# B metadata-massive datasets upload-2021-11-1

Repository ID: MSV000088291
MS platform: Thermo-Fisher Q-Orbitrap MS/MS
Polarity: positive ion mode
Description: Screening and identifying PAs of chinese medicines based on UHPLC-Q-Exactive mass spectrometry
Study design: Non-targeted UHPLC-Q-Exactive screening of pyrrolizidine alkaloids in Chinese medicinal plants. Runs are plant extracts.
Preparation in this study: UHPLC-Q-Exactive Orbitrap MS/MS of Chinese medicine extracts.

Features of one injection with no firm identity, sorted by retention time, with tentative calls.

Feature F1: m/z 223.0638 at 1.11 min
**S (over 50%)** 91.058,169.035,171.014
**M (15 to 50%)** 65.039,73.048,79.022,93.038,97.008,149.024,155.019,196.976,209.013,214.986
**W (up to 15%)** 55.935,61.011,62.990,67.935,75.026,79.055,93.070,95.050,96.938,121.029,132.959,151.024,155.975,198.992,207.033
Likely iron adduct ion: FeC8H15N4+. This scan alone may not settle the call. Confidence 0.81.

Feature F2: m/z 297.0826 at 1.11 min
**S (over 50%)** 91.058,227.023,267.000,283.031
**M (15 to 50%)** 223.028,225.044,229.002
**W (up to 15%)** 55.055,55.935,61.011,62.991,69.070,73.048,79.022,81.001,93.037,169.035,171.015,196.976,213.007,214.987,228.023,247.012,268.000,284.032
Reads as siloxane background ion. Confidence 0.95.

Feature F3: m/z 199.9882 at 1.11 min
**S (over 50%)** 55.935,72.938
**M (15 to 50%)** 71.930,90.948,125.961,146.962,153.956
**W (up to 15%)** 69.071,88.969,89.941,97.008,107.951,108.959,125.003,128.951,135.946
Reads as inorganic or metal-containing ion. Confidence 0.80.

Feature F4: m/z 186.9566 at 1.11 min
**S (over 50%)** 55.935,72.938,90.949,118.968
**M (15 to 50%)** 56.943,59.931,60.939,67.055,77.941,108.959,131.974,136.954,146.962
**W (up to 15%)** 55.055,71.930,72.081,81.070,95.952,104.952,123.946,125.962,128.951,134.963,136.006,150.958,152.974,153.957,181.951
Reads as inorganic or metal-containing ion. Confidence 0.80.

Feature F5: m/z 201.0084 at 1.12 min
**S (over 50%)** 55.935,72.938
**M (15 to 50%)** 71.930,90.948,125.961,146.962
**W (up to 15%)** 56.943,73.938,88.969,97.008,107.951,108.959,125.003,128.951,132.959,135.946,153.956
Reads as inorganic or metal-containing ion. Confidence 0.80.

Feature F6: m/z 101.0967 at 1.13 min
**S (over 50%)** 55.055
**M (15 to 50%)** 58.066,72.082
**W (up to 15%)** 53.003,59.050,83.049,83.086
Losses from the precursor: C3H6 to 59.050, C2H6O to 55.055. Small ions: 83.086 C6H11+. Formula: undetermined. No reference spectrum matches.

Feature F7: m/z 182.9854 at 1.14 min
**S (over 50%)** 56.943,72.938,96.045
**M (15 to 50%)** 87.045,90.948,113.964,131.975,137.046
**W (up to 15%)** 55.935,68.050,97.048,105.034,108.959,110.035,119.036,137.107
Likely iron adduct ion: FeC5H7N2O2+. Confidence 0.87.

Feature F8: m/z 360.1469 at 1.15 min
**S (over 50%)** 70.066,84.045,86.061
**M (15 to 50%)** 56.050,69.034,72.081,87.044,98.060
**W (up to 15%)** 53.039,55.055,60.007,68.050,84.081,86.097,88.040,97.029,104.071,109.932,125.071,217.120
Small ions: 98.060 C5H8NO+, 97.029 C5H5O2+, 87.044 C4H7O2+, 86.097 C5H12N+, 72.081 C4H10N+, 69.034 C4H5O+, 68.050 C4H6N+, 56.050 C3H6N+. Formula: undetermined. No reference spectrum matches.

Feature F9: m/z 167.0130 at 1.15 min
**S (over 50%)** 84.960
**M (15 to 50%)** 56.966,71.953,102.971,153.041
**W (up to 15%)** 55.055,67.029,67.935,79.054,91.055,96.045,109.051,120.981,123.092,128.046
Likely calcium adduct ion: CaC5H7N2O2+. Confidence 0.75.

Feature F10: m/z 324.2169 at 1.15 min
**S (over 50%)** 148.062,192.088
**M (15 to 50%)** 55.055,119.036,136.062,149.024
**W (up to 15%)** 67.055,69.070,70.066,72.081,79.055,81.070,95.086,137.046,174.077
Small ions: 148.062 C6H6N5+, 136.062 C5H6N5+, 119.036 C5H3N4+, 81.070 C6H9+, 79.055 C6H7+, 72.081 C4H10N+, 70.066 C4H8N+, 67.055 C5H7+. Often a marker: 136.062 (protonated adenine); isomers are possible. Formula: undetermined. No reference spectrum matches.

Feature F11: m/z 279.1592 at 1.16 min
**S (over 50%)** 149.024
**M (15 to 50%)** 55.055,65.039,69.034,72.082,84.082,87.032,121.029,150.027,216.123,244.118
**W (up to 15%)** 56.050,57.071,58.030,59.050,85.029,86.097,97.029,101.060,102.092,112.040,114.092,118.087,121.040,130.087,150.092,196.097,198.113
Small ions: 130.087 C6H12NO2+, 118.087 C5H12NO2+, 114.092 C6H12NO+, 102.092 C5H12NO+, 101.060 C5H9O2+, 97.029 C5H5O2+, 85.029 C4H5O2+. Formula: undetermined. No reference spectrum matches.

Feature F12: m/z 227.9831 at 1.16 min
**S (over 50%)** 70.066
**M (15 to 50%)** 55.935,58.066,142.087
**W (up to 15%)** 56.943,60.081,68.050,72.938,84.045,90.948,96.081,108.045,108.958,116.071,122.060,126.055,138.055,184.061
Reads as inorganic or metal-containing ion. This scan alone may not settle the call. Confidence 0.78.

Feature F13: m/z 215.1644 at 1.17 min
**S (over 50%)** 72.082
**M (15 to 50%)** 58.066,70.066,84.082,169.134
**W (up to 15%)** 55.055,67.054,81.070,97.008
Small ions: 169.134 C9H17N2O+, 67.054 C5H7+, 55.055 C4H7+. Formula: undetermined. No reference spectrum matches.

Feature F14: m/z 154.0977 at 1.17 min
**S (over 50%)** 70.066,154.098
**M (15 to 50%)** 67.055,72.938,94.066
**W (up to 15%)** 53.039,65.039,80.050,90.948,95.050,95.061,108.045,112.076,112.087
Ion formula probably C7H12N3O+. Confidence 0.69.
Candidates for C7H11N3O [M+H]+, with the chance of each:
N=C1NC(=O)CC2CCCN12, p=0.21
none of these, p=0.79

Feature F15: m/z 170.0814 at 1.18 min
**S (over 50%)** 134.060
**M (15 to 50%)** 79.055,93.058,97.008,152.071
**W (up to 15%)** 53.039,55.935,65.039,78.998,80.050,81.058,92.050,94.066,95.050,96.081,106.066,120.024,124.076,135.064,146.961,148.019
Losses from the precursor: H2O to 152.071, 2 H2O to 134.060. [M+H]+ of C8H11NO3, probably pyridoxine, Cc1ncc(CO)c(CO)c1O. Class: Pyridines and derivatives. Confidence 0.85.
Candidates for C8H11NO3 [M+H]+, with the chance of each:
pyridoxine, Cc1ncc(CO)c(CO)c1O, p=0.85
none of these, p=0.15
